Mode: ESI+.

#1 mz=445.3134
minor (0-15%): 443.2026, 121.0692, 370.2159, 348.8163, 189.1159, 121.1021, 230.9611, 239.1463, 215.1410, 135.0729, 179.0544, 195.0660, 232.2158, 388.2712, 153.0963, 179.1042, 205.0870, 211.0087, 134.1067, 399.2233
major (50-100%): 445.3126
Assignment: Best ion formula, uncertain: C22H46NaO7+. This ion alone may not settle the call. Retention time: 354 s.

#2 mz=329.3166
minor (0-15%): 105.0950, 134.1074, 211.2027, 239.1498, 127.0580, 149.1126, 162.0588, 292.3055, 265.0209, 111.0422, 124.1167, 282.2861, 194.1133
moderate (15-50%): 269.2675
major (50-100%): 268.2648 [C17H34NO+ (C2H7NO lost)]
Assignment: Best ion formula, uncertain: C19H41N2O2+. This scan alone may not settle the call. Retention time: 337 s.
Chance of each structure for C19H40N2O2 [M+H]+: N,N-dimethyl-3-(tetradecanoylamino)propan-1-amine oxide, CCCCCCCCCCCCCC(=O)NCCC[N+](C)(C)[O-] (0.25); something else (0.75)

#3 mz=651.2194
minor (0-15%): 649.3175, 249.1069
moderate (15-50%): 338.1068
major (50-100%): 337.1044 [C18H18NaO5+]
Assignment: Best ion formula, uncertain: C36H36NaO10+. Retention time: 323 s.

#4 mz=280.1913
minor (0-15%): 250.1474, 251.1469, 153.0794, 137.0932, 196.0874, 151.0593, 194.0786, 139.0809, 108.0449 [C6H6NO+], 92.0449, 106.0751, 157.0680, 224.0708, 152.0571, 153.1171
moderate (15-50%): 280.1880 [C16H26NO3+ precursor], 195.0864, 225.1327, 150.0908 [C9H12NO+]
major (50-100%): 224.1280 [C12H18NO3+ (C4H8 lost)]
Assignment: Ion C16H26NO3+, likely [M+H]+ of C16H25NO3; structure open. This scan alone may not settle the call. Retention time: 348 s.

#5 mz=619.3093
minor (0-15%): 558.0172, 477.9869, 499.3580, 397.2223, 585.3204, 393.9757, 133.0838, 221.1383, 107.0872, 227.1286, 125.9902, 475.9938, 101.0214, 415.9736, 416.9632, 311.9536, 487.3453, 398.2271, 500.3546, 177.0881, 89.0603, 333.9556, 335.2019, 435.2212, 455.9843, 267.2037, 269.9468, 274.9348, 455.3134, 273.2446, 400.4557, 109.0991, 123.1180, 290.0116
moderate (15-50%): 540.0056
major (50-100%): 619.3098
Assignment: Mass differences fit H2S to 585.3204. Fragments with one fitting formula: 89.0603 C4H9O2+. Retention time: 351 s.

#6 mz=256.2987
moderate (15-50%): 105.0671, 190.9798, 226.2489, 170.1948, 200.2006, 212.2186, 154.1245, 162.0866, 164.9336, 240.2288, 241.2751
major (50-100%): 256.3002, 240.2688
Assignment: The ion is C17H38N+. This scan alone may not settle the call. Some main peaks are unassigned, so the spectrum may be mixed. Retention time: 339 s.

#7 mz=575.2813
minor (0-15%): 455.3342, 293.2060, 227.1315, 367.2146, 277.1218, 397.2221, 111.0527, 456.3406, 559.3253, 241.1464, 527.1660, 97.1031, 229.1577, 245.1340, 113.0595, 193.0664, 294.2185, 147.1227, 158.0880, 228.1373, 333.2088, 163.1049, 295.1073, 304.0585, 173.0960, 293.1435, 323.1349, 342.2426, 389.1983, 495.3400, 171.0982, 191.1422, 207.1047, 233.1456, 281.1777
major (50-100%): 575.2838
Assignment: Best ion formula, uncertain: C29H44NaO10+. This scan alone may not settle the call. Retention time: 365 s.

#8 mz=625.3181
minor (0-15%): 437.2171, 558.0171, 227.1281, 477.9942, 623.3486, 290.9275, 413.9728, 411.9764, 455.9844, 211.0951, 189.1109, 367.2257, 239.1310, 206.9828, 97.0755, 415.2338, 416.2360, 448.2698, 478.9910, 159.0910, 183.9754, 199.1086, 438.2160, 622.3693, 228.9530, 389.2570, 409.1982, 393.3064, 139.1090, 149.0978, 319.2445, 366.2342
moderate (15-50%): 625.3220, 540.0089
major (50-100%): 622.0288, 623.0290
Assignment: Best ion formula, uncertain: C30H50NaO12+. This scan alone may not settle the call. Some main peaks are unassigned, so the spectrum may be mixed. Retention time: 327 s.

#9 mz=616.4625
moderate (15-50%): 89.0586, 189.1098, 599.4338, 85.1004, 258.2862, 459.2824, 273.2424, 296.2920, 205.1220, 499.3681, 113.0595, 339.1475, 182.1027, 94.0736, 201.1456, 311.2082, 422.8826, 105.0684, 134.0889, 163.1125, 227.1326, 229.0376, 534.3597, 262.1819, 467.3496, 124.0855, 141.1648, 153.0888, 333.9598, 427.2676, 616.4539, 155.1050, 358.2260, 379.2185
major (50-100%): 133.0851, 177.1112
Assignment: Best ion formula, uncertain: C30H66NO11+. Retention time: 353 s.

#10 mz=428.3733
minor (0-15%): 428.3736 [C25H50NO4+ precursor], 325.3296, 323.3108, 322.3084, 95.0846 [C7H11+]
moderate (15-50%): 324.3261 [C21H42NO+], 310.2842
major (50-100%): 309.2788 [C20H37O2+]
Assignment: The ion is C25H50NO4+. This scan alone may not settle the call. Retention time: 378 s.

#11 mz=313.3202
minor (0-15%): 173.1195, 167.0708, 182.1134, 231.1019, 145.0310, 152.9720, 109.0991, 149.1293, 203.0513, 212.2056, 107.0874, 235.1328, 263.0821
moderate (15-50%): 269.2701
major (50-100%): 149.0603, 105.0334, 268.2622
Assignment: Best ion formula, uncertain: C19H41N2O+. Retention time: 321 s.

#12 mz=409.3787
minor (0-15%): 325.3321, 241.0257, 123.1047, 196.9872, 129.0568, 257.1164, 126.0654, 232.1401, 283.2182, 322.2083, 121.0628, 124.9900, 312.2665, 81.0690 [C6H9+], 261.1156, 322.2639, 343.2231, 125.1281, 306.9020, 320.2566, 334.1345, 340.1971, 100.0819, 91.0534 [C7H7+], 149.1389, 315.2160, 349.1952
moderate (15-50%): 324.3241, 323.3129, 409.3771 [C25H49N2O2+ precursor], 95.0849 [C7H11+]
major (50-100%): 322.3120 [C21H40NO+ (C4H9NO lost)]
Assignment: Ion C25H49N2O2+, likely [M+H]+ of C25H48N2O2; structure open. Retention time: 368 s.
Chance of each structure for C25H48N2O2 [M+H]+: N-(3-morpholin-4-ylpropyl)octadec-9-enamide, CCCCCCCCC=CCCCCCCCC(=O)NCCCN1CCOCC1 (0.39); something else (0.61)

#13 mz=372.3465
minor (0-15%): 268.2649 [C17H34NO+], 284.2667, 310.3109 [C20H40NO+ (C2H6O2 lost)], 372.3510 [C22H46NO3+ precursor], 175.1456, 273.2072, 269.2694, 285.2696, 363.1615, 109.0866, 121.1000, 183.0552, 96.0833, 147.1130, 275.2089, 281.0874, 309.1949
major (50-100%): 283.2634 [C18H35O2+ (C4H11NO lost)]
Assignment: Best ion formula, uncertain: C22H46NO3+. This scan alone may not settle the call. Retention time: 380 s.

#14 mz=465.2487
minor (0-15%): 209.1114, 100.1028, 347.2047, 174.0957, 147.1251, 121.1014 [C9H13+], 242.1029, 462.3177, 202.0193, 193.0467, 260.1769, 263.1373, 265.8546, 385.4699, 159.1288, 260.2476, 407.2533, 341.2656 [C18H38NaO4+], 385.8170, 163.0857, 119.0847 [C9H11+], 283.0525
moderate (15-50%): 386.2988
major (50-100%): 385.2916 [C20H42NaO5+ (SO3 lost)]
Assignment: Ion C20H42NaO8S+, likely [M+Na]+ of C20H42O8S; structure open. This scan alone may not settle the call. Retention time: 346 s.
Chance of each structure for C20H42O8S [M+Na]+: CCCCCCCCCCCCOCCOCCOCCOCCOS(=O)(=O)O (0.17); something else (0.83)

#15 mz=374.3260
minor (0-15%): 256.2323, 254.2491 [C16H32NO+], 109.0990, 270.2691
moderate (15-50%): 269.2674, 268.2626 [C17H34NO+]
major (50-100%): 255.2316 [C16H31O2+]
Assignment: Tentatively bis(2-hydroxyethyl)-methyl-(2-tetradecanoyloxyethyl)azanium, CCCCCCCCCCCCCC(=O)OCC[N+](C)(CCO)CCO or a related isomer (C21H44NO4, [M]+). Retention time: 333 s.
Chance of each structure for C21H44NO4 [M]+: bis(2-hydroxyethyl)-methyl-(2-tetradecanoyloxyethyl)azanium, CCCCCCCCCCCCCC(=O)OCC[N+](C)(CCO)CCO (0.53); something else (0.47)

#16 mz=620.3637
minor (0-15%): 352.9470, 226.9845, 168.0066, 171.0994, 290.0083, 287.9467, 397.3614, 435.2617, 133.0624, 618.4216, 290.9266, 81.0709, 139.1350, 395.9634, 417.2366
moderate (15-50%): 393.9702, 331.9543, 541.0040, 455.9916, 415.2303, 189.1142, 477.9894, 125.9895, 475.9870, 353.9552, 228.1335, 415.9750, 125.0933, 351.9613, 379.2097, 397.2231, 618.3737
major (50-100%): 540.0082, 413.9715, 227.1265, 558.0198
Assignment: The ion is C30H54NO12+. This scan alone may not settle the call. Some main peaks are unassigned, so the spectrum may be mixed. Retention time: 324 s.

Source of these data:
Organism or sample type: Homo sapiens
Mass spectrometer: maXis
Run details: method: reverse phase C18, ESI positive, maXis Impact HD; clinical group: transplant recipients, chronic illness; material: hand skin swab; extract: methanol 100%; treatment: immunosuppressant therapy after organ transplant; time: clinic visit; side: Left
Project: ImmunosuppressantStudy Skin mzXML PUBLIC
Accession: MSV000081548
